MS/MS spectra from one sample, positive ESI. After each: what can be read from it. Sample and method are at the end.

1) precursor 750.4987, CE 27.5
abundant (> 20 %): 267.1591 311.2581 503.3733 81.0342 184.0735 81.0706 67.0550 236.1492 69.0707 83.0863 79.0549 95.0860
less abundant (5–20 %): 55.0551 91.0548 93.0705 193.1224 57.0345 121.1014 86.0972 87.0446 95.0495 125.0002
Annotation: Low-mass fragments fit 121.1014 C9H13+, 95.0860 C7H11+, 95.0495 C6H7O+, 93.0705 C7H9+, 91.0548 C7H7+, 87.0446 C4H7O2+, 86.0972 C5H12N+, 83.0863 C6H11+, 81.0706 C6H9+, 81.0342 C5H5O+, 79.0549 C6H7+. Possible markers: 91.0548 (benzyl or tropylium). Tentative formulas, best first: C42H74NO6P2+ 0.20. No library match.

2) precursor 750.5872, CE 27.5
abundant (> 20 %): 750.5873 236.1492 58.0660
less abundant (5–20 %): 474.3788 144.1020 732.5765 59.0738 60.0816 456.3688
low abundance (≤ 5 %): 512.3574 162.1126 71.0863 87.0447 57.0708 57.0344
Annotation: Tentative composition C44H80NO8+.
Annotated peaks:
57.0344 = C3H5O+
57.0708 = C4H9+
58.0660 = C3H8N+
60.0816 = C3H10N+
71.0863 = C5H11+
87.0447 = C4H7O2+
144.1020 = C7H14NO2+
162.1126 = C7H16NO3+
236.1492 = C10H22NO5+
456.3688 = C26H50NO5+
474.3788 = C26H52NO6+
750.5873 = precursor

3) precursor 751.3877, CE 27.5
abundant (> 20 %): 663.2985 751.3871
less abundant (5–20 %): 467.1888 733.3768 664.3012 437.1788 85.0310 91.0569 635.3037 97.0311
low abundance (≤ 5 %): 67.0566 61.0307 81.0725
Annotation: Tentative formulas, best first: C37H60NaO14+ 0.57. If right, neutral C37H60O14, [M+Na]+. If C37H60NaO14+: assigned ions: 733.3768 C37H58NaO13+, 663.2985 C32H48NaO13+, 635.3037 C31H48NaO12+, 467.1888 C21H32NaO10+, 437.1788 C20H30NaO9+. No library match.

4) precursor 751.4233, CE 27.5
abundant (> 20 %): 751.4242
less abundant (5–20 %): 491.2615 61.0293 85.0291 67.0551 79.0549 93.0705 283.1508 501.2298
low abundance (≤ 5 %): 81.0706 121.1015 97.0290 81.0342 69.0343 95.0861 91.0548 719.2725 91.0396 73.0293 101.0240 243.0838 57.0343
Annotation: Low-mass fragments fit 121.1015 C9H13+, 101.0240 C4H5O3+, 97.0290 C5H5O2+, 95.0861 C7H11+, 93.0705 C7H9+, 91.0548 C7H7+, 91.0396 C3H7O3+, 85.0291 C4H5O2+, 81.0706 C6H9+, 81.0342 C5H5O+, 79.0549 C6H7+. Possible markers: 91.0548 (benzyl or tropylium). No confident formula. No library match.

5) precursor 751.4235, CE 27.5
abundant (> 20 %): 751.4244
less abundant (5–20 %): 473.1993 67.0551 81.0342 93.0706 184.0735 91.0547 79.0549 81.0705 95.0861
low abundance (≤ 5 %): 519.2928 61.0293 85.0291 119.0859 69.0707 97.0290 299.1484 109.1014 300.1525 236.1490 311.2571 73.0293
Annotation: Low-mass fragments fit 119.0859 C9H11+, 109.1014 C8H13+, 97.0290 C5H5O2+, 95.0861 C7H11+, 93.0706 C7H9+, 91.0547 C7H7+, 85.0291 C4H5O2+, 81.0705 C6H9+, 81.0342 C5H5O+, 79.0549 C6H7+. Possible markers: 91.0547 (benzyl or tropylium). No confident formula. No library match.

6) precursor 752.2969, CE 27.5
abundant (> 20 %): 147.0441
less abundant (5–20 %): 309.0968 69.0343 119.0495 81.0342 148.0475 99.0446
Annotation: Tentative formulas, best first: C32H50NO19+ 0.82. If right, neutral C32H46O19, [M+NH4]+. If C32H50NO19+: main product ions: 309.0968 C15H17O7+, 147.0441 C9H7O2+, 119.0495 C8H7O+, 99.0446 C5H7O2+, 81.0342 C5H5O+, 69.0343 C4H5O+. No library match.

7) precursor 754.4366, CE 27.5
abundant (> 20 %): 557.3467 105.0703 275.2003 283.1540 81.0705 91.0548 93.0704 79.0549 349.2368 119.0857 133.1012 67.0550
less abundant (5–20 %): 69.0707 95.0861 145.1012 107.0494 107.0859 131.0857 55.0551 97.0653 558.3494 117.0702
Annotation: Likely formula C39H60O13 ([M+NH4]+, ion C39H64NO13+).
Annotated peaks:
55.0551 = C4H7+
67.0550 = C5H7+
69.0707 = C5H9+
79.0549 = C6H7+
81.0705 = C6H9+
91.0548 = C7H7+
93.0704 = C7H9+
95.0861 = C7H11+
97.0653 = C6H9O+
105.0703 = C8H9+
107.0494 = C7H7O+
107.0859 = C8H11+
117.0702 = C9H9+
119.0857 = C9H11+
131.0857 = C10H11+
133.1012 = C10H13+
145.1012 = C11H13+
283.1540 = C15H23O5+

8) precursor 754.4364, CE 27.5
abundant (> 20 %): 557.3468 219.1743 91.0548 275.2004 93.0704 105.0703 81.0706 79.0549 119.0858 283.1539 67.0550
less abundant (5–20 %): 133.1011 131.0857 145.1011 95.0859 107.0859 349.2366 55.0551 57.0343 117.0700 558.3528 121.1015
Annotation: Likely formula C39H60O13 ([M+NH4]+, ion C39H64NO13+).
Annotated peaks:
55.0551 = C4H7+
57.0343 = C3H5O+
67.0550 = C5H7+
79.0549 = C6H7+
81.0706 = C6H9+
91.0548 = C7H7+
93.0704 = C7H9+
95.0859 = C7H11+
105.0703 = C8H9+
107.0859 = C8H11+
117.0700 = C9H9+
119.0858 = C9H11+
121.1015 = C9H13+
131.0857 = C10H11+
133.1011 = C10H13+
145.1011 = C11H13+
219.1743 = C15H23O+
275.2004 = C18H27O2+
283.1539 = C15H23O5+
557.3468 = C33H49O7+

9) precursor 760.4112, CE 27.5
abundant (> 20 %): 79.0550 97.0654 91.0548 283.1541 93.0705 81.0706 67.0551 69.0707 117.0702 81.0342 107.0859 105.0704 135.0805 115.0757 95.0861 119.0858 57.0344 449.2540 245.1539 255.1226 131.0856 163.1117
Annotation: Low-mass fragments fit 135.0805 C9H11O+, 131.0856 C10H11+, 119.0858 C9H11+, 117.0702 C9H9+, 115.0757 C6H11O2+, 107.0859 C8H11+, 105.0704 C8H9+, 97.0654 C6H9O+, 95.0861 C7H11+, 93.0705 C7H9+, 91.0548 C7H7+, 81.0706 C6H9+, 81.0342 C5H5O+, 79.0550 C6H7+. Possible markers: 91.0548 (benzyl or tropylium). No confident formula. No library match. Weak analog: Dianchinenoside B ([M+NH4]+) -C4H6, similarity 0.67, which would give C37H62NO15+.

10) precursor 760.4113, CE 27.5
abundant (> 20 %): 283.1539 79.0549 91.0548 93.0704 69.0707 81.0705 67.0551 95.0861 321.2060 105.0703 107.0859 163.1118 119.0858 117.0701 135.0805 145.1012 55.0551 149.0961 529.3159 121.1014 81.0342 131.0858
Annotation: Low-mass fragments fit 163.1118 C11H15O+, 149.0961 C10H13O+, 145.1012 C11H13+, 135.0805 C9H11O+, 131.0858 C10H11+, 121.1014 C9H13+, 119.0858 C9H11+, 117.0701 C9H9+, 107.0859 C8H11+, 105.0703 C8H9+, 95.0861 C7H11+, 93.0704 C7H9+, 91.0548 C7H7+, 81.0705 C6H9+, 81.0342 C5H5O+, 79.0549 C6H7+. Possible markers: 91.0548 (benzyl or tropylium). No confident formula. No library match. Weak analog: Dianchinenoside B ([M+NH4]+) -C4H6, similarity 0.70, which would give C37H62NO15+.

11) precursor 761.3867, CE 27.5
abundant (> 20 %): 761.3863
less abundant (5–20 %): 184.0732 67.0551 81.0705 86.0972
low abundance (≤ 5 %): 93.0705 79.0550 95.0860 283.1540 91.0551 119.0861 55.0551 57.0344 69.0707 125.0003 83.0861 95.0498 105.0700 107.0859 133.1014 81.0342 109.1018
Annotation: Low-mass fragments fit 133.1014 C10H13+, 119.0861 C9H11+, 109.1018 C8H13+, 107.0859 C8H11+, 105.0700 C8H9+, 95.0860 C7H11+, 95.0498 C6H7O+, 93.0705 C7H9+, 86.0972 C5H12N+, 83.0861 C6H11+, 81.0705 C6H9+, 81.0342 C5H5O+. No confident formula. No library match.

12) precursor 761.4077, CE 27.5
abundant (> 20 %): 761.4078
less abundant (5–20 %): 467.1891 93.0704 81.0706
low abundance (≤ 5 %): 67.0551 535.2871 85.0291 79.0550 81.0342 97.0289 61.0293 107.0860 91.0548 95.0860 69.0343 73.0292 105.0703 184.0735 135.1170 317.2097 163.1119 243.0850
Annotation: Low-mass fragments fit 163.1119 C11H15O+, 135.1170 C10H15+, 107.0860 C8H11+, 105.0703 C8H9+, 97.0289 C5H5O2+, 95.0860 C7H11+, 93.0704 C7H9+, 91.0548 C7H7+, 85.0291 C4H5O2+, 81.0706 C6H9+, 81.0342 C5H5O+, 79.0550 C6H7+, 73.0292 C3H5O2+. Possible markers: 91.0548 (benzyl or tropylium). No confident formula. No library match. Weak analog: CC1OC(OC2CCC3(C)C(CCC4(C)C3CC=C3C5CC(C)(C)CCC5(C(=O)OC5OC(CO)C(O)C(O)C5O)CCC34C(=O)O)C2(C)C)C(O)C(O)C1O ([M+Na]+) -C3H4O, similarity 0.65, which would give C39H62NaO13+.

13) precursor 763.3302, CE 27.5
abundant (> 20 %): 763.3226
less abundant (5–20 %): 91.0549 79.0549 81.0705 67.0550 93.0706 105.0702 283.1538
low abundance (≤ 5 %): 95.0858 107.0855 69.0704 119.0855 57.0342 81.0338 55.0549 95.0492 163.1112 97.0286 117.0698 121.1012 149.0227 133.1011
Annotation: Low-mass fragments fit 133.1011 C10H13+, 121.1012 C9H13+, 119.0855 C9H11+, 117.0698 C9H9+, 107.0855 C8H11+, 105.0702 C8H9+, 97.0286 C5H5O2+, 95.0858 C7H11+, 95.0492 C6H7O+, 93.0706 C7H9+, 91.0549 C7H7+, 81.0705 C6H9+, 81.0338 C5H5O+, 79.0549 C6H7+, 69.0704 C5H9+, 57.0342 C3H5O+, 55.0549 C4H7+. Possible markers: 91.0549 (benzyl or tropylium). No confident formula. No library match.

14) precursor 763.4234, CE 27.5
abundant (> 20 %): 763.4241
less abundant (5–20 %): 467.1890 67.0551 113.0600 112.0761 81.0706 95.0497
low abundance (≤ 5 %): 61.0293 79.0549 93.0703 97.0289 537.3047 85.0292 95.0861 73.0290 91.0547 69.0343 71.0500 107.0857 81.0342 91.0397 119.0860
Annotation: Low-mass fragments fit 119.0860 C9H11+, 113.0600 C6H9O2+, 112.0761 C6H10NO+, 107.0857 C8H11+, 97.0289 C5H5O2+, 95.0861 C7H11+, 95.0497 C6H7O+, 93.0703 C7H9+, 91.0547 C7H7+, 91.0397 C3H7O3+, 85.0292 C4H5O2+, 81.0706 C6H9+, 81.0342 C5H5O+, 79.0549 C6H7+, 73.0290 C3H5O2+. Possible markers: 91.0547 (benzyl or tropylium). No confident formula. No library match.

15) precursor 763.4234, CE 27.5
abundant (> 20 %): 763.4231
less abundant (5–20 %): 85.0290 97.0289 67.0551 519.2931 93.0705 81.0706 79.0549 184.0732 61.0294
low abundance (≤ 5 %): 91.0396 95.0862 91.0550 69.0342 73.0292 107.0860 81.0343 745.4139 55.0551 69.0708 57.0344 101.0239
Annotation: Neutral losses: H2O to 745.4139. Low-mass fragments fit 107.0860 C8H11+, 101.0239 C4H5O3+, 97.0289 C5H5O2+, 95.0862 C7H11+, 93.0705 C7H9+, 91.0550 C7H7+, 91.0396 C3H7O3+, 85.0290 C4H5O2+, 81.0706 C6H9+, 79.0549 C6H7+, 69.0342 C4H5O+. Possible markers: 91.0550 (benzyl or tropylium). No confident formula. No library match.

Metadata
Study organism: Lygodium japonicum
Mass spectrometer: Q Exactive
Dataset: Reference metabolome of Lygodium japonicum, several tissues, redundant spectra removed
